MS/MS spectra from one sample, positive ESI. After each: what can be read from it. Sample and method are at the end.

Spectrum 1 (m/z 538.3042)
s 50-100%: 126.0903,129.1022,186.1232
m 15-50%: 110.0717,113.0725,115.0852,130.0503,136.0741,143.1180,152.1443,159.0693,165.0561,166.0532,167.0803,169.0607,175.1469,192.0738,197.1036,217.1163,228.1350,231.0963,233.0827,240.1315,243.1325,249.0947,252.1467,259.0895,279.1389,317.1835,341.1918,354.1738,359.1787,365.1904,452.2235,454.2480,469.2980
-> Low-mass fragments fit 143.1180 C7H15N2O+, 115.0852 C5H11N2O+. No confident formula. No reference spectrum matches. Eluted at 2.4 min.

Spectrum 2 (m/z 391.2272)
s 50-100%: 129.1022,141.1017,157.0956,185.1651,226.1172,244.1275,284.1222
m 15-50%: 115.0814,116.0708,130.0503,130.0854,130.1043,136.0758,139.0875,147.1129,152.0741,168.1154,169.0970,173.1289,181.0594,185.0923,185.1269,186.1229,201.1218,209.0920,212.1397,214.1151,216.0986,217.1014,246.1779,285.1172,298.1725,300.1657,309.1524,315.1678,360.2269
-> Neutral losses: C3H9NO2 to 300.1657. Low-mass fragments fit 136.0758 C8H10NO+, 116.0708 C5H10NO2+. No confident formula. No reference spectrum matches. Eluted at 2.4 min.

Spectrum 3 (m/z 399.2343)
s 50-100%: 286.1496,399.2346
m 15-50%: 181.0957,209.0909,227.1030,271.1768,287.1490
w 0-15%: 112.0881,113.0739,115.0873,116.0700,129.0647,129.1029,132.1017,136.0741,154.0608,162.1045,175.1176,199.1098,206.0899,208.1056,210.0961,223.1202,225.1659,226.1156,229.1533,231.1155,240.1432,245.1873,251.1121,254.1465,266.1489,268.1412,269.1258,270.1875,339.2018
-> Likely formula C17H30N6O5 ([M+H]+, ion C17H31N6O5+). Confidence 0.74. Eluted at 2.4 min.
Peaks: 115.0873 C5H11N2O+ | 116.0700 C5H10NO2+ | 129.0647 C5H9N2O2+ | 132.1017 C6H14NO2+ | 154.0608 C6H8N3O2+ | 175.1176 C6H15N4O2+ | 181.0957 C9H13N2O2+ | 209.0909 C10H13N2O3+ | 225.1659 C6H21N6O3+ | 227.1030 C10H15N2O4+ | 229.1533 C11H21N2O3+ | 240.1432 C10H18N5O2+ | 251.1121 C11H15N4O3+ | 254.1465 C7H20N5O5+ | 266.1489 C13H20N3O3+ | 286.1496 C11H20N5O4+ | 287.1490 C15H19N4O2+ | 339.2018 C16H27N4O4+ (loss of CH4N2O) | 399.2346 precursor

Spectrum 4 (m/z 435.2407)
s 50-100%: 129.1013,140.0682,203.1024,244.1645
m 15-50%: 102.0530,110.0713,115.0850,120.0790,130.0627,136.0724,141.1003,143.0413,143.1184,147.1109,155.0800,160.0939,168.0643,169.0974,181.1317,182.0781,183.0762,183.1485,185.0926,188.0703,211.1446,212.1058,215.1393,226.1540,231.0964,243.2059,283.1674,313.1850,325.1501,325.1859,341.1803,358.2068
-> Low-mass fragments fit 143.1184 C7H15N2O+, 115.0850 C5H11N2O+. No confident formula. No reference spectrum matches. Eluted at 2.2 min.

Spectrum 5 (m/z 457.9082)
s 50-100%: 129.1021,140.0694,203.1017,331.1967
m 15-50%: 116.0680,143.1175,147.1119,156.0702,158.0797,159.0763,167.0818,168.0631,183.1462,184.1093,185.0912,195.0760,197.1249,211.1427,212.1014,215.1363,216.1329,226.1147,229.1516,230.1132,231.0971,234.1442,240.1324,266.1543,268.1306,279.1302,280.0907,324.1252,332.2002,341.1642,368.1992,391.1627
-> Low-mass fragments fit 147.1119 C6H15N2O2+. No confident formula. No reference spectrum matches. Eluted at 2.4 min.

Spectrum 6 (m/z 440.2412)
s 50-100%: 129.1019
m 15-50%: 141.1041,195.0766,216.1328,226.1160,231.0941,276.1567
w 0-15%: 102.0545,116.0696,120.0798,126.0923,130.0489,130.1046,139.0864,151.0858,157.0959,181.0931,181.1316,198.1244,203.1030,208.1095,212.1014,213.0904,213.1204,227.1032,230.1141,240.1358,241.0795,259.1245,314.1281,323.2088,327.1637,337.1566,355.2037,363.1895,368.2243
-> Low-mass fragments fit 116.0696 C5H10NO2+, 102.0545 C4H8NO2+. No confident formula. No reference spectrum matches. Eluted at 2.7 min.

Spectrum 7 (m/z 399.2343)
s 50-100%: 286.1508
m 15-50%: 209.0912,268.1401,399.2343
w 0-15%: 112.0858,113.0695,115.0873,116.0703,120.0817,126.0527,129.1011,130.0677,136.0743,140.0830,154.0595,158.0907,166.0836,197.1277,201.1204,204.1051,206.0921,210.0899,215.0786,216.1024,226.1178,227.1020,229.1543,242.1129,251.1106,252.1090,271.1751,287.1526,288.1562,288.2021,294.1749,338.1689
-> Best ion formula, uncertain: C17H31N6O5+. This scan alone may not settle the call. Confidence 0.74. Eluted at 2.2 min.
Peaks: 112.0858 C5H10N3+ | 115.0873 C5H11N2O+ | 116.0703 C5H10NO2+ | 136.0743 C8H10NO+ | 197.1277 C10H17N2O2+ | 206.0921 C10H12N3O2+ | 209.0912 C10H13N2O3+ | 210.0899 C14H12NO+ | 216.1024 C13H14NO2+ | 226.1178 C10H16N3O3+ | 227.1020 C10H15N2O4+ | 229.1543 C11H21N2O3+ | 242.1129 C10H16N3O4+ | 251.1106 C6H15N6O5+ | 252.1090 C10H14N5O3+ | 268.1401 C11H18N5O3+ | 271.1751 C12H23N4O3+ | 286.1508 C11H20N5O4+ | 288.2021 C12H26N5O3+ | 294.1749 C10H24N5O5+ | 338.1689 C16H24N3O5+ (loss of CH7N3) | 399.2343 precursor

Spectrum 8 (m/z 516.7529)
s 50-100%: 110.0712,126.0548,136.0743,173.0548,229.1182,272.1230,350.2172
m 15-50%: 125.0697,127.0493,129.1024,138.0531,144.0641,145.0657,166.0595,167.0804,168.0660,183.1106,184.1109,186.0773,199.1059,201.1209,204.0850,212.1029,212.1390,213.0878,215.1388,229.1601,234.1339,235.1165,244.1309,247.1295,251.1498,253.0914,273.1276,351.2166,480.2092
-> Low-mass fragments fit 127.0493 C5H7N2O2+. No confident formula. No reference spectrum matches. Eluted at 2.7 min.

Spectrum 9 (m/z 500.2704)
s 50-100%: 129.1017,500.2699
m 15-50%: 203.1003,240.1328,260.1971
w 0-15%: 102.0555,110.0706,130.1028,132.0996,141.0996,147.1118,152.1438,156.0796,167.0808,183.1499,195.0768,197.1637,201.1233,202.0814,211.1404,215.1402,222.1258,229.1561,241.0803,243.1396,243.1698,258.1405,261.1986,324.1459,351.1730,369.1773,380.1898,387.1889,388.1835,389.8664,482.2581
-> Best ion formula, uncertain: C22H38N5O8+. Confidence 0.55. Eluted at 2.4 min.
Peaks: 102.0555 C4H8NO2+ | 110.0706 C5H8N3+ | 147.1118 C6H15N2O2+ | 152.1438 C10H18N+ | 156.0796 C11H10N+ | 167.0808 C8H11N2O2+ | 183.1499 C10H19N2O+ | 195.0768 C9H11N2O3+ | 197.1637 C11H21N2O+ | 201.1233 C9H17N2O3+ | 202.0814 C7H12N3O4+ | 211.1404 C6H19N4O4+ | 222.1258 C16H16N+ | 240.1328 C11H18N3O3+ | 241.0803 C10H13N2O5+ | 243.1698 C12H23N2O3+ | 258.1405 C6H20N5O6+ | 260.1971 C12H26N3O3+ | 351.1730 C14H27N2O8+ | 380.1898 C17H26N5O5+ | 482.2581 C22H36N5O7+ (loss of H2O) | 500.2699 precursor

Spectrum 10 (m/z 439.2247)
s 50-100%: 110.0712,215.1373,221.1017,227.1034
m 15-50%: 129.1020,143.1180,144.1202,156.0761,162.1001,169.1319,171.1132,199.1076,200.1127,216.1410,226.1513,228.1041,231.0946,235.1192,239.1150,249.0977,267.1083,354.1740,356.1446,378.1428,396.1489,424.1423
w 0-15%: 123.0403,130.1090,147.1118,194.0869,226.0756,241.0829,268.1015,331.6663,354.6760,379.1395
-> Low-mass fragments fit 147.1118 C6H15N2O2+, 143.1180 C7H15N2O+. No confident formula. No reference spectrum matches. Eluted at 2.3 min.

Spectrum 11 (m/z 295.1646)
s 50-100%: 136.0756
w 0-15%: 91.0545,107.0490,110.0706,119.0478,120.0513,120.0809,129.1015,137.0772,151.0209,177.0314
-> Likely H-Tyr-Ile-OH, CCC(C)C(NC(=O)C(N)Cc1ccc(O)cc1)C(=O)O or a close isomer (C15H22N2O4, [M+H]+). Class: Carboxylic acids and derivatives. Confidence 0.79. Eluted at 2.3 min.
Peaks: 91.0545 C7H7+ | 107.0490 C7H7O+ | 119.0478 C8H7O+ | 136.0756 C8H10NO+
Structure candidates for C15H22N2O4 [M+H]+, most likely first: H-Tyr-Ile-OH, CCC(C)C(NC(=O)C(N)Cc1ccc(O)cc1)C(=O)O: 0.34 | H-Tyr-Leu-OH, CC(C)CC(NC(=O)C(N)Cc1ccc(O)cc1)C(=O)O: 0.19 | H-Leu-Tyr-OH, CC(C)CC(N)C(=O)NC(Cc1ccc(O)cc1)C(=O)O: 0.04 | not listed: 0.43

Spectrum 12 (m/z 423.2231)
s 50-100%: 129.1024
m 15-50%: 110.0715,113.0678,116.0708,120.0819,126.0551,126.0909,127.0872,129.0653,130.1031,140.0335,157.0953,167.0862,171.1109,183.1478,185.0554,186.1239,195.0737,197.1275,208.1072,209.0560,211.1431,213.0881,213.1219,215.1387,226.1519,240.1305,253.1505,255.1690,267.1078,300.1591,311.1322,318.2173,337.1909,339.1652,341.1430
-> Low-mass fragments fit 140.0335 C6H6NO3+, 127.0872 C6H11N2O+, 126.0551 C6H8NO2+, 116.0708 C5H10NO2+. No confident formula. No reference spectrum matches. Eluted at 2.5 min.

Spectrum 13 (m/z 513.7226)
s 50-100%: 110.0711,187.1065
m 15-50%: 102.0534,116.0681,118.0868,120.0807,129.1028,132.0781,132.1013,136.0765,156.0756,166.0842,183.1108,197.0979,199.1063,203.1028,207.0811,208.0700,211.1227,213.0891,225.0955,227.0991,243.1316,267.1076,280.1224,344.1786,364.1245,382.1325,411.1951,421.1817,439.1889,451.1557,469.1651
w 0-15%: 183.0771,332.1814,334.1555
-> Low-mass fragments fit 118.0868 C5H12NO2+, 102.0534 C4H8NO2+. No confident formula. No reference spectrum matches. Eluted at 2.9 min.

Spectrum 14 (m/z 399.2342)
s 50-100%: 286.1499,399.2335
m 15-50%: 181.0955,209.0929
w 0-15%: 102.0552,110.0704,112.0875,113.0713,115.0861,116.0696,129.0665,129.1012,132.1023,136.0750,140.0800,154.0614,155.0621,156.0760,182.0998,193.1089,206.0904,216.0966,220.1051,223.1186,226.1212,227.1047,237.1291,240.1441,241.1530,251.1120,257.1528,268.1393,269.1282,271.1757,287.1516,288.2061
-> Likely formula C17H30N6O5 ([M+H]+, ion C17H31N6O5+). Confidence 0.74. Eluted at 2.4 min.
Peaks: 102.0552 C4H8NO2+ | 110.0704 C5H8N3+ | 112.0875 C5H10N3+ | 113.0713 C5H9N2O+ | 115.0861 C5H11N2O+ | 116.0696 C5H10NO2+ | 129.0665 C5H9N2O2+ | 132.1023 C6H14NO2+ | 136.0750 C8H10NO+ | 154.0614 C6H8N3O2+ | 156.0760 C6H10N3O2+ | 209.0929 C10H13N2O3+ | 216.0966 C8H14N3O4+ | 223.1186 C10H15N4O2+ | 237.1291 C6H17N6O4+ | 240.1441 C10H18N5O2+ | 241.1530 C12H21N2O3+ | 251.1120 C11H15N4O3+ | 268.1393 C11H18N5O3+ | 271.1757 C12H23N4O3+ | 286.1499 C11H20N5O4+ | 399.2335 precursor

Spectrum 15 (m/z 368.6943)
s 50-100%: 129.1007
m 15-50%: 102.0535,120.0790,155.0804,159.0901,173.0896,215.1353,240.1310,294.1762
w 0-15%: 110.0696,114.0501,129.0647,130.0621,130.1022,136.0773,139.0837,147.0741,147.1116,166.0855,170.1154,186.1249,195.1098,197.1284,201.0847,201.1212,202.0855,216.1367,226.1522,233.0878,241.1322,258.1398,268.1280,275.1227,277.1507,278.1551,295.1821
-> Low-mass fragments fit 147.1116 C6H15N2O2+, 102.0535 C4H8NO2+. No confident formula. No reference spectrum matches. Eluted at 3.2 min.

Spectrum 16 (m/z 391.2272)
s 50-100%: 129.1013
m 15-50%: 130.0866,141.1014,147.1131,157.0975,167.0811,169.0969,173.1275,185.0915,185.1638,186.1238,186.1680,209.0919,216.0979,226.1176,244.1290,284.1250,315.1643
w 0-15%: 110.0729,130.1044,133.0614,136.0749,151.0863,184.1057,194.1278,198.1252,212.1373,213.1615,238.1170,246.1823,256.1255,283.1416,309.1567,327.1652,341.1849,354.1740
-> Low-mass fragments fit 130.0866 C6H12NO2+. No confident formula. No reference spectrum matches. Eluted at 2.4 min.

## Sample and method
Source: Homo sapiens
Acquired on: maXis
Preparation in this study: C18 reversed-phase LC-MS/MS, positive polarity, maXis instrument.
Sample: material: stool; method: C18 LC-MS/MS, positive mode, maXis; clinical group: inflammatory bowel disease
Dataset: IBD Biobank Stool Samples - C18-LC-MS/MS Positive Polarity
Accession: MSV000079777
